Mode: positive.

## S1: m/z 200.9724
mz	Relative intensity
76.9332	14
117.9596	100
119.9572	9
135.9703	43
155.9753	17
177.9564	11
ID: Reads as inorganic or metal-containing ion. Eluted at 8.6 min.

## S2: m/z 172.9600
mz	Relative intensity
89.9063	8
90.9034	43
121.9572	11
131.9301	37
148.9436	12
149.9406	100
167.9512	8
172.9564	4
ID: Reads as inorganic or metal-containing ion. Eluted at 8.6 min.

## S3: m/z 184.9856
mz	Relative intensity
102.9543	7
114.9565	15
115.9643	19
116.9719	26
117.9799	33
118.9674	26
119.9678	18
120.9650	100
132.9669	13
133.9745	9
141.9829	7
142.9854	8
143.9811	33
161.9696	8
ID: Reads as inorganic or metal-containing ion. Eluted at 8.6 min.

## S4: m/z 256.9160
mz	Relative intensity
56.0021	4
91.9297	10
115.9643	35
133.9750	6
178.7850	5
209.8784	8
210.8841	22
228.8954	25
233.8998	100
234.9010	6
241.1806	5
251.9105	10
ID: Reads as inorganic or metal-containing ion. Eluted at 8.6 min.

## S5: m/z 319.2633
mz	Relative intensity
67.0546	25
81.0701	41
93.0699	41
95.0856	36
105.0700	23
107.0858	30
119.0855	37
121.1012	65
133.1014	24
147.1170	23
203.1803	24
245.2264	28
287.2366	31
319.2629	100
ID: Tentatively the lipid FA 20:3;O methyl ester (C21H36O3, [M+H-H2O]+). Eluted at 8.7 min.
Fragment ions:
  67.0546: C5H7+
  81.0701: C6H9+
  93.0699: C7H9+
  95.0856: C7H11+
  105.0700: C8H9+
  107.0858: C8H11+
  119.0855: C9H11+
  121.1012: C9H13+
  133.1014: C10H13+
  147.1170: C11H15+
  203.1803: C15H23+
  245.2264: C18H29+ (C3H6O2 lost)
  287.2366: C20H31O+ (CH4O lost)
  319.2629: C21H35O2+ (precursor)

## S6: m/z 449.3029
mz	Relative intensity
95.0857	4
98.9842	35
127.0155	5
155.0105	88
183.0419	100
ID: Ion formula probably C23H46O6P+. A better scan would help confirm this. Eluted at 8.7 min.
Fragment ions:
  95.0857: C7H11+
  98.9842: H4O4P+
  127.0155: C2H8O4P+
  155.0105: C3H8O5P+
  183.0419: C5H12O5P+

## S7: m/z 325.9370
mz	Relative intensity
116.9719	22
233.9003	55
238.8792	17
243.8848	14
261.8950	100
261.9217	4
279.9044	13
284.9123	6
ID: Reads as inorganic or metal-containing ion. Eluted at 8.7 min.

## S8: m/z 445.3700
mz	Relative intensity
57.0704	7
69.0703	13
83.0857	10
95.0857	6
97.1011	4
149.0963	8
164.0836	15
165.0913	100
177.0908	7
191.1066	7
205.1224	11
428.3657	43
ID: Likely formula C29H48O3 ([M+H]+, ion C29H49O3+). Likely class: Prenol lipids. Eluted at 8.7 min.
Fragment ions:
  57.0704: C4H9+
  69.0703: C5H9+
  83.0857: C6H11+
  95.0857: C7H11+
  97.1011: C7H13+
  149.0963: C10H13O+
  164.0836: C10H12O2+•
  165.0913: C10H13O2+
  177.0908: C11H13O2+
  191.1066: C12H15O2+
  205.1224: C13H17O2+
  428.3657: C29H48O2+•
Chance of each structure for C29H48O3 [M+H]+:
  0.17 Cc1c(C)c2c(c(C)c1O)CC(=O)C(C)(CCCC(C)CCCC(C)CCCC(C)C)O2
  0.06 Cc1c(C)c2c(c(C)c1O)CCC(C)(CCCC(C)CCCC(C)CCCC1(C)CO1)O2 (in silico)
  0.77 other

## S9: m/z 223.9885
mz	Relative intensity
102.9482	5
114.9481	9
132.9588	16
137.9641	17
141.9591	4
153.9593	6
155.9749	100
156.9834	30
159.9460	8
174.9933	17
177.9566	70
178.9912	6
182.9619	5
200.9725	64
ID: Reads as inorganic or metal-containing ion. Eluted at 8.7 min.

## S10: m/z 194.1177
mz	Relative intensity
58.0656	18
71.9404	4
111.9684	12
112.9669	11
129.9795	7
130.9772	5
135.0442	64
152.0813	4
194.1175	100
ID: Likely formula C11H16NO2 ([M]+, ion C11H16NO2+). Eluted at 8.8 min.
Fragment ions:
  58.0656: C3H8N+
  135.0442: C8H7O2+ (C3H9N lost)
  194.1175: C11H16NO2+ (precursor)
Chance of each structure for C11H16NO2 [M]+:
  0.50 (4-carboxyphenyl)methyl-trimethylazanium, C[N+](C)(C)Cc1ccc(C(=O)O)cc1
  0.50 other

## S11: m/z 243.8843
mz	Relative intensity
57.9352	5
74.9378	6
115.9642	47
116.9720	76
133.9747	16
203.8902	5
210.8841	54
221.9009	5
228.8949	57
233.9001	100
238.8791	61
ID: Reads as inorganic or metal-containing ion. Eluted at 8.8 min.

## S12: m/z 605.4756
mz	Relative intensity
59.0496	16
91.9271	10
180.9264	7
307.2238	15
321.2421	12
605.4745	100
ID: Ion formula probably C35H66NaO6+. Eluted at 8.9 min.
Fragment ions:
  59.0496: C3H7O+
  307.2238: C17H32NaO3+
  321.2421: C20H33O3+
  605.4745: C35H66NaO6+ (precursor)

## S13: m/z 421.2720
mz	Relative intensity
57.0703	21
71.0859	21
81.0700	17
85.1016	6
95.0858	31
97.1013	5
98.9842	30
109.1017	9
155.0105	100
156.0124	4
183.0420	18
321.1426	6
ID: Ion formula probably C21H42O6P+. Eluted at 9.0 min.
Fragment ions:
  57.0703: C4H9+
  71.0859: C5H11+
  81.0700: C6H9+
  85.1016: C6H13+
  95.0858: C7H11+
  97.1013: C7H13+
  98.9842: H4O4P+
  109.1017: C8H13+
  155.0105: C3H8O5P+
  183.0420: C5H12O5P+
Chance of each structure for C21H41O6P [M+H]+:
  0.41 CPA(18:0/0:0), CCCCCCCCCCCCCCCCCC(=O)OCC1COP(=O)(O)O1
  0.59 other

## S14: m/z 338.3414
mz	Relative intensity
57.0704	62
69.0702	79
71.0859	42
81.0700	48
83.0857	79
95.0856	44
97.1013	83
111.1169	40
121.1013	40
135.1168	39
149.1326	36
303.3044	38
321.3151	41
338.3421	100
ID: Likely formula C22H43NO ([M+H]+, ion C22H44NO+). Likely class: Fatty Acyls. Eluted at 9.0 min.
Fragment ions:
  57.0704: C4H9+
  69.0702: C5H9+
  71.0859: C5H11+
  81.0700: C6H9+
  83.0857: C6H11+
  95.0856: C7H11+
  97.1013: C7H13+
  111.1169: C8H15+
  121.1013: C9H13+
  135.1168: C10H15+
  149.1326: C11H17+
  303.3044: C22H39+ (H2O + NH3 lost)
  321.3151: C22H41O+ (NH3 lost)
  338.3421: C22H44NO+ (precursor)

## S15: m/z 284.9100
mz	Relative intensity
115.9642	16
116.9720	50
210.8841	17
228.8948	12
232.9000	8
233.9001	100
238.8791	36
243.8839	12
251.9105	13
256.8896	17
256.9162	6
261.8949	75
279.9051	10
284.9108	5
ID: Reads as inorganic or metal-containing ion. Eluted at 9.0 min.

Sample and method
Species: Mus musculus
Instrument: Q Exactive
Study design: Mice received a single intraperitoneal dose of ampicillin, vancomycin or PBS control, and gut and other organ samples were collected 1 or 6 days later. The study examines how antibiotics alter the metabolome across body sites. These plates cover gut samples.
Extract: methanol-water (1:1)
Method: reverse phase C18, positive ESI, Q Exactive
Material: caecum
Title: ABX 3D Mouse Plates 1-16
